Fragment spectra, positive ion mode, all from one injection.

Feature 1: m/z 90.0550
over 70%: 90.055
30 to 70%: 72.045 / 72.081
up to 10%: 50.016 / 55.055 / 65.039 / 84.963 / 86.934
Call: Ion C3H8NO2+, likely [M+H]+ of C3H7NO2; structure open. Retention 318 s.

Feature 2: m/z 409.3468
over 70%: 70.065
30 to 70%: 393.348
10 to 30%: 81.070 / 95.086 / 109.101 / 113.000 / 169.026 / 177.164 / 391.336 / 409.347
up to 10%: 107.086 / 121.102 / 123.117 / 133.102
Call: Neutral losses: H2O to 391.336. Fragments with one fitting formula: 133.102 C10H13+, 123.117 C9H15+, 121.102 C9H13+, 109.101 C8H13+, 107.086 C8H11+, 95.086 C7H11+, 81.070 C6H9+, 70.065 C4H8N+. Possible markers: 70.065 (proline immonium). Formula: undetermined. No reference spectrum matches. Retention 328 s.

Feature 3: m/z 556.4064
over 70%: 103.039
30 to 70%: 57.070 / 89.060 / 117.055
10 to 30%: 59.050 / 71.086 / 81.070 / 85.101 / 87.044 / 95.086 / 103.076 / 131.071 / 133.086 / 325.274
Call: [M+NH4]+ of C27H54O10; probably CCCCCCCCCCCOCCOCCOCCOCCOCCOCCOCCOCC(=O)O or a near isomer. Retention 320 s.
Assigned peaks: 57.070 = C4H9+; 59.050 = C3H7O+; 71.086 = C5H11+; 81.070 = C6H9+; 85.101 = C6H13+; 87.044 = C4H7O2+; 89.060 = C4H9O2+; 95.086 = C7H11+; 103.039 = C4H7O3+; 103.076 = C5H11O2+; 117.055 = C5H9O3+; 131.071 = C6H11O3+; 133.086 = C6H13O3+
Structure candidates for C27H54O10 [M+NH4]+, most likely first: CCCCCCCCCCCOCCOCCOCCOCCOCCOCCOCCOCC(=O)O: 71%; something else: 29%

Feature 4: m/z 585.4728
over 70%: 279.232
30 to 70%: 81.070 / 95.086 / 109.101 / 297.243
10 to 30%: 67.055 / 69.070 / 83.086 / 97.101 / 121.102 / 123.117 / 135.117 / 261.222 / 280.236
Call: Tentative composition C34H65O7+. Retention 327 s.
Assigned peaks: 67.055 = C5H7+; 69.070 = C5H9+; 81.070 = C6H9+; 83.086 = C6H11+; 95.086 = C7H11+; 97.101 = C7H13+; 109.101 = C8H13+; 121.102 = C9H13+; 123.117 = C9H15+; 135.117 = C10H15+; 261.222 = C18H29O+; 279.232 = C18H31O2+; 297.243 = C18H33O3+

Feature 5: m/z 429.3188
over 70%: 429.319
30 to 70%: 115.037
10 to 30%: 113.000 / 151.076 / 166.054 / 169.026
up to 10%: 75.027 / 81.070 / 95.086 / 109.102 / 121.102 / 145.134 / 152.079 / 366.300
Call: Ion C22H46NaO6+, likely [M+Na]+ of C22H46O6; structure open. A better scan would help confirm this. Retention 323 s.
Assigned peaks: 81.070 = C6H9+; 95.086 = C7H11+; 109.102 = C8H13+; 115.037 = C3H8NaO3+; 121.102 = C9H13+; 151.076 = C9H11O2+; 429.319 = C22H46NaO6+ (precursor)

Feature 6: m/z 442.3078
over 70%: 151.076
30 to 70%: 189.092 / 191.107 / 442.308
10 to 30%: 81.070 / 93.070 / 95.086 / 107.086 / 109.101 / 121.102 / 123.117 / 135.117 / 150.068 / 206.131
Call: Tentative formulas, best first: C26H40N3O3+, score 0.77. If right, neutral C26H39N3O3, [M+H]+. Assuming C26H40N3O3+: peaks explained: 191.107 C12H15O2+, 189.092 C12H13O2+, 151.076 C9H11O2+, 135.117 C10H15+, 123.117 C9H15+, 121.102 C9H13+, 109.101 C8H13+, 107.086 C8H11+, 95.086 C7H11+, 93.070 C7H9+, 81.070 C6H9+. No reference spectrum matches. Retention 334 s.

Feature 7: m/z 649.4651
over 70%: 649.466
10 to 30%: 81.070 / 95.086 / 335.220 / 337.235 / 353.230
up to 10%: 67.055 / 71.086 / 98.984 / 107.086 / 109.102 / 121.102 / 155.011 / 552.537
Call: Fragments with one fitting formula: 121.102 C9H13+, 109.102 C8H13+, 107.086 C8H11+, 95.086 C7H11+, 81.070 C6H9+, 71.086 C5H11+, 67.055 C5H7+. Formula: undetermined. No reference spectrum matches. Retention 318 s.

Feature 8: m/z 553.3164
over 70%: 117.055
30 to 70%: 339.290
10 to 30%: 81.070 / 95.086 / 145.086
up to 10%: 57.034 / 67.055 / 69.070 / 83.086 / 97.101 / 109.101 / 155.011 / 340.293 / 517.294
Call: Ion C26H50O10P+, likely [M+H]+ of C26H49O10P; structure open. Retention 336 s.
Assigned peaks: 57.034 = C3H5O+; 67.055 = C5H7+; 69.070 = C5H9+; 81.070 = C6H9+; 83.086 = C6H11+; 95.086 = C7H11+; 97.101 = C7H13+; 109.101 = C8H13+; 117.055 = C5H9O3+; 145.086 = C7H13O3+; 155.011 = C3H8O5P+; 339.290 = C21H39O3+; 517.294 = C26H46O8P+ (2 H2O lost)

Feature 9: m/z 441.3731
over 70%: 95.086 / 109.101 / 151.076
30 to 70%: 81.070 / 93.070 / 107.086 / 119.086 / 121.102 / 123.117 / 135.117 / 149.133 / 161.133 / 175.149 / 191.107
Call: Fragments with one fitting formula: 161.133 C12H17+, 149.133 C11H17+, 135.117 C10H15+, 123.117 C9H15+, 121.102 C9H13+, 119.086 C9H11+, 109.101 C8H13+, 107.086 C8H11+, 95.086 C7H11+, 93.070 C7H9+, 81.070 C6H9+. Formula: undetermined. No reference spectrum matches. Retention 336 s.

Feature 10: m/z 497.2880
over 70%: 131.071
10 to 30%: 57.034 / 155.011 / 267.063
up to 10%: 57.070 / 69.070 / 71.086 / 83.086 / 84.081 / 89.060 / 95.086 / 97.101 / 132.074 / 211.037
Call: Tentative composition C23H46O9P+. Retention 320 s.
Assigned peaks: 57.034 = C3H5O+; 57.070 = C4H9+; 69.070 = C5H9+; 89.060 = C4H9O2+; 97.101 = C7H13+; 131.071 = C6H11O3+; 155.011 = C3H8O5P+; 211.037 = C6H12O6P+; 267.063 = C9H16O7P+

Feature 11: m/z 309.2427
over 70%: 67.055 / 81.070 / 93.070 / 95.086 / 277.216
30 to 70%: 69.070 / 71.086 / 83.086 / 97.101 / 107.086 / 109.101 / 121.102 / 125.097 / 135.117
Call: A weak lead: FA 18:3;O methyl ester, C19H32O3, [M+H]+. Retention 318 s.
Assigned peaks: 67.055 = C5H7+; 69.070 = C5H9+; 71.086 = C5H11+; 81.070 = C6H9+; 83.086 = C6H11+; 93.070 = C7H9+; 95.086 = C7H11+; 97.101 = C7H13+; 107.086 = C8H11+; 109.101 = C8H13+; 121.102 = C9H13+ (C10H20O3 lost); 125.097 = C8H13O+ (C11H20O2 lost); 135.117 = C10H15+ (C9H18O3 lost); 277.216 = C18H29O2+ (CH4O lost)

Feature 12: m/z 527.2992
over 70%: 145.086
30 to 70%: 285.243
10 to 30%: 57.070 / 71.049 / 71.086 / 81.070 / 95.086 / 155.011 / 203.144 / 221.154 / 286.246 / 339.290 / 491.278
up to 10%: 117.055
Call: Ion C24H48O10P+, likely [M+H]+ of C24H47O10P; structure open. Retention 319 s.
Assigned peaks: 57.070 = C4H9+; 71.049 = C4H7O+; 71.086 = C5H11+; 81.070 = C6H9+; 95.086 = C7H11+; 117.055 = C5H9O3+; 145.086 = C7H13O3+; 155.011 = C3H8O5P+; 203.144 = C14H19O+; 221.154 = C14H21O2+; 285.243 = C17H33O3+; 339.290 = C21H39O3+ (C3H9O7P lost); 491.278 = C24H44O8P+ (2 H2O lost)

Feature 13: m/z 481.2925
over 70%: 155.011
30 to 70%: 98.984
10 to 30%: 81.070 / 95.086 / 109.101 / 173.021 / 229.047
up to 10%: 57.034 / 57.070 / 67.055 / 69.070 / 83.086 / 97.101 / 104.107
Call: A weak lead: LPG O-17:2, C23H45O8P, [M+H]+. Retention 319 s.
Assigned peaks: 57.034 = C3H5O+; 57.070 = C4H9+; 67.055 = C5H7+; 69.070 = C5H9+; 81.070 = C6H9+; 83.086 = C6H11+; 95.086 = C7H11+; 97.101 = C7H13+; 98.984 = H4O4P+; 109.101 = C8H13+; 155.011 = C3H8O5P+; 173.021 = C3H10O6P+; 229.047 = C6H14O7P+

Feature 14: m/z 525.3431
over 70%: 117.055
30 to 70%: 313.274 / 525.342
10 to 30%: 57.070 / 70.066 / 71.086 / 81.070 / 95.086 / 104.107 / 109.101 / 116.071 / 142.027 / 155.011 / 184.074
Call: Fragments with one fitting formula: 117.055 C5H9O3+, 116.071 C5H10NO2+, 109.101 C8H13+, 104.107 C5H14NO+, 95.086 C7H11+, 81.070 C6H9+, 71.086 C5H11+, 70.066 C4H8N+, 57.070 C4H9+. Possible markers: 104.107 (choline), 70.066 (proline immonium). Formula: undetermined. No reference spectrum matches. Retention 331 s.

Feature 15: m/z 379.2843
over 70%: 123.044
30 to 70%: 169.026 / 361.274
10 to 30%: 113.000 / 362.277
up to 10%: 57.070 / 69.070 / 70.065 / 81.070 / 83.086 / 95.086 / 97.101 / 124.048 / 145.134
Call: Ion C23H39O4+, likely [M+H]+ of C23H38O4; structure open. Retention 321 s.
Assigned peaks: 57.070 = C4H9+; 69.070 = C5H9+; 81.070 = C6H9+; 83.086 = C6H11+; 95.086 = C7H11+; 97.101 = C7H13+; 123.044 = C7H7O2+; 361.274 = C23H37O3+ (H2O lost)

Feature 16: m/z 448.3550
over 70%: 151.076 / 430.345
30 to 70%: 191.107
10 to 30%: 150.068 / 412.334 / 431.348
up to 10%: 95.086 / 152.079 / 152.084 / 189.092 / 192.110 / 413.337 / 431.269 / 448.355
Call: Neutral losses: H2O to 430.345, 2 H2O to 412.334. Fragments with one fitting formula: 95.086 C7H11+. Tentative formulas, best first: C24H51NO4P+, score 0.35; C26H46N3O3+, score 0.12. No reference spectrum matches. Retention 335 s.

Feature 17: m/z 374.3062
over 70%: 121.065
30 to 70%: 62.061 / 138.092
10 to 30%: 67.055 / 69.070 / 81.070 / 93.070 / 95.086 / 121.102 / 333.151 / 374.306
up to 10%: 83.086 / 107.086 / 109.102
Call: Ion C24H40NO2+, likely [M+H]+ of C24H39NO2; structure open. Retention 331 s.
Assigned peaks: 62.061 = C2H8NO+; 67.055 = C5H7+; 69.070 = C5H9+; 81.070 = C6H9+; 83.086 = C6H11+; 93.070 = C7H9+; 95.086 = C7H11+; 107.086 = C8H11+; 109.102 = C8H13+; 121.065 = C8H9O+; 121.102 = C9H13+; 138.092 = C8H12NO+; 374.306 = C24H40NO2+ (precursor)

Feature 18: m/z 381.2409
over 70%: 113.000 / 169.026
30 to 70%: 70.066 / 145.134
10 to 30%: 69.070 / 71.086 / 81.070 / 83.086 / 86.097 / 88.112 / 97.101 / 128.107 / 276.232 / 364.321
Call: Fragments with one fitting formula: 145.134 C7H17N2O+, 128.107 C7H14NO+, 97.101 C7H13+, 88.112 C5H14N+, 86.097 C5H12N+, 83.086 C6H11+, 81.070 C6H9+, 71.086 C5H11+, 70.066 C4H8N+, 69.070 C5H9+. Possible markers: 86.097 (leucine or isoleucine immonium), 70.066 (proline immonium). Formula: undetermined. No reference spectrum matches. Retention 323 s.

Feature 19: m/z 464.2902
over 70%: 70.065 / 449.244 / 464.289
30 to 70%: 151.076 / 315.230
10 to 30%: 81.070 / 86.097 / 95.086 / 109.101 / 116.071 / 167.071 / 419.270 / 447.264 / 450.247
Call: Neutral losses: NH3 to 447.264, CH3NO to 419.270. Fragments with one fitting formula: 116.071 C5H10NO2+, 109.101 C8H13+, 95.086 C7H11+, 86.097 C5H12N+, 81.070 C6H9+, 70.065 C4H8N+. Possible markers: 86.097 (leucine or isoleucine immonium), 70.065 (proline immonium). Formula: undetermined. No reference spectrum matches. Retention 334 s.

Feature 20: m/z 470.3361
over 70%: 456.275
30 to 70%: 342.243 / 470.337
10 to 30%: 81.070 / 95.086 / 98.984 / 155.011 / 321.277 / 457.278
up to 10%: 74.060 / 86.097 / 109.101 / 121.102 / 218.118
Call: Fragments with one fitting formula: 121.102 C9H13+, 109.101 C8H13+, 95.086 C7H11+, 86.097 C5H12N+, 81.070 C6H9+, 74.060 C3H8NO+. Formula: undetermined. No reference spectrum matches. Retention 335 s.

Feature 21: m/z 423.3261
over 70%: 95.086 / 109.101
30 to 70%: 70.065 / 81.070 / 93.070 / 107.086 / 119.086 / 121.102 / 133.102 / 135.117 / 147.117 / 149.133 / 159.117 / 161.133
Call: Fragments with one fitting formula: 161.133 C12H17+, 159.117 C12H15+, 149.133 C11H17+, 147.117 C11H15+, 135.117 C10H15+, 133.102 C10H13+, 121.102 C9H13+, 119.086 C9H11+, 109.101 C8H13+, 107.086 C8H11+, 95.086 C7H11+, 93.070 C7H9+, 81.070 C6H9+, 70.065 C4H8N+. Possible markers: 70.065 (proline immonium). Formula: undetermined. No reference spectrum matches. Retention 333 s.

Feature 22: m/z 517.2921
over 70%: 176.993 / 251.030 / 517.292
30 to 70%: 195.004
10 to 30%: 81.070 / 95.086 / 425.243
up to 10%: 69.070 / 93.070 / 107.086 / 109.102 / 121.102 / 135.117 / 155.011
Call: A weak lead: LPG O-18:2, C24H47O8P, [M+Na]+. Retention 330 s.
Assigned peaks: 69.070 = C5H9+; 81.070 = C6H9+; 93.070 = C7H9+; 95.086 = C7H11+; 107.086 = C8H11+; 109.102 = C8H13+; 121.102 = C9H13+; 135.117 = C10H15+; 176.993 = C3H7NaO5P+; 195.004 = C3H9NaO6P+; 251.030 = C6H13NaO7P+; 425.243 = C21H39NaO5P+ (C3H8O3 lost); 517.292 = C24H47NaO8P+ (precursor)

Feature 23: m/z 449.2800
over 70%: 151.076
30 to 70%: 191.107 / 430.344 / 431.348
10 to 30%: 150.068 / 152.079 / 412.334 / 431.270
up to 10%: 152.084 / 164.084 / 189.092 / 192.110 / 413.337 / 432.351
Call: Tentative composition C28H37N2O3+. A better scan would help confirm this. Retention 334 s.
Assigned peaks: 150.068 = C9H10O2+•; 151.076 = C9H11O2+; 189.092 = C12H13O2+; 191.107 = C12H15O2+; 431.270 = C28H35N2O2+ (H2O lost)

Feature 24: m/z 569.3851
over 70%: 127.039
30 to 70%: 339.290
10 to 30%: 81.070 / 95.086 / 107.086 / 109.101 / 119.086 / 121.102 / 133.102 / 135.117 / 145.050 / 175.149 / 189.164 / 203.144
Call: Tentative composition C35H53O6+. Retention 331 s.
Assigned peaks: 81.070 = C6H9+; 95.086 = C7H11+; 107.086 = C8H11+; 109.101 = C8H13+; 119.086 = C9H11+; 121.102 = C9H13+; 127.039 = C6H7O3+; 133.102 = C10H13+; 135.117 = C10H15+; 145.050 = C6H9O4+; 175.149 = C13H19+; 189.164 = C14H21+; 203.144 = C14H19O+; 339.290 = C21H39O3+

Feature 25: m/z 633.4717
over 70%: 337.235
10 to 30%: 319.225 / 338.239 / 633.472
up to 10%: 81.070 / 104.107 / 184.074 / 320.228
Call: Ion C36H66NaO7+, likely [M+Na]+ of C36H66O7; structure open. Retention 331 s.
Assigned peaks: 319.225 = C18H32NaO3+; 337.235 = C18H34NaO4+; 633.472 = C36H66NaO7+ (precursor)
Structure candidates for C36H66O7 [M+Na]+, most likely first: CCCCCC=CCC(O)C(O)CCCCCCCC(=O)OC(CCCCCCCC(=O)O)C(O)CC=CCCCCC (in silico): 6%; CCCCCC=CCC(O)C(O)CCCCCCCC(=O)OC(CC=CCCCCC)C(O)CCCCCCCC(=O)O (in silico): 3%; CCCCCCC(O)CC=CCCCCCCC(O)C(=O)OC(CCCCCCC=CCC(O)CCCCCC)C(=O)O (in silico): 3%; something else: 88%

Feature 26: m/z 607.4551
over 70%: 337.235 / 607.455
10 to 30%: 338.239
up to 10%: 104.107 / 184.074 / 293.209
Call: Tentative composition C34H64NaO7+. Retention 325 s.
Assigned peaks: 293.209 = C16H30NaO3+; 337.235 = C18H34NaO4+; 607.455 = C34H64NaO7+ (precursor)

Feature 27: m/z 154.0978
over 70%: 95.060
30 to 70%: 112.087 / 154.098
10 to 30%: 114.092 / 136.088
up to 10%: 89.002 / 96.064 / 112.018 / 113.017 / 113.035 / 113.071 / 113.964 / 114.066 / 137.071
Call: Tentatively N-Acetylhistamine, CC(=O)NCCc1c[nH]cn1 (C7H11N3O, [M+H]+). Retention 336 s.
Assigned peaks: 95.060 = C5H7N2+ (C2H5NO lost); 112.087 = C5H10N3+ (C2H2O lost); 113.071 = C5H9N2O+ (C2H3N lost); 114.066 = C4H8N3O+ (C3H4 lost); 114.092 = C6H12NO+ (CN2 lost); 136.088 = C7H10N3+ (H2O lost); 137.071 = C7H9N2O+ (NH3 lost); 154.098 = C7H12N3O+ (precursor)
Structure candidates for C7H11N3O [M+H]+, most likely first: N-Acetylhistamine, CC(=O)NCCc1c[nH]cn1: 54%; something else: 46%

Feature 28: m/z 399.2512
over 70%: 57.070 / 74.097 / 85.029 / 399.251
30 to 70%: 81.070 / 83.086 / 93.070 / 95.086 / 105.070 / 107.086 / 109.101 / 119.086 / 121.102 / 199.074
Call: Fragments with one fitting formula: 121.102 C9H13+, 119.086 C9H11+, 109.101 C8H13+, 107.086 C8H11+, 105.070 C8H9+, 95.086 C7H11+, 93.070 C7H9+, 85.029 C4H5O2+, 83.086 C6H11+, 81.070 C6H9+, 74.097 C4H12N+, 57.070 C4H9+. Formula: undetermined. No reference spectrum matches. Retention 318 s.

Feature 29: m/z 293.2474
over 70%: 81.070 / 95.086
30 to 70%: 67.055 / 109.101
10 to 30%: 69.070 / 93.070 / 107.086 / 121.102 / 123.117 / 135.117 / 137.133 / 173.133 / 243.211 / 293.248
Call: A weak lead: FA 18:3 methyl ester, C19H32O2, [M+H]+. Retention 329 s.
Assigned peaks: 67.055 = C5H7+; 69.070 = C5H9+; 81.070 = C6H9+; 93.070 = C7H9+; 95.086 = C7H11+ (C12H22O2 lost); 107.086 = C8H11+ (C11H22O2 lost); 109.101 = C8H13+ (C11H20O2 lost); 121.102 = C9H13+ (C10H20O2 lost); 123.117 = C9H15+ (C10H18O2 lost); 135.117 = C10H15+ (C9H18O2 lost); 137.133 = C10H17+ (C9H16O2 lost); 243.211 = C18H27+ (CH6O2 lost); 293.248 = C19H33O2+ (precursor)

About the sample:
Organism: Mus musculus
Instrument: Q-Exactive
Genotype: Apoe knockout
Material: feces
Study: ApoEKO IHC mousegut
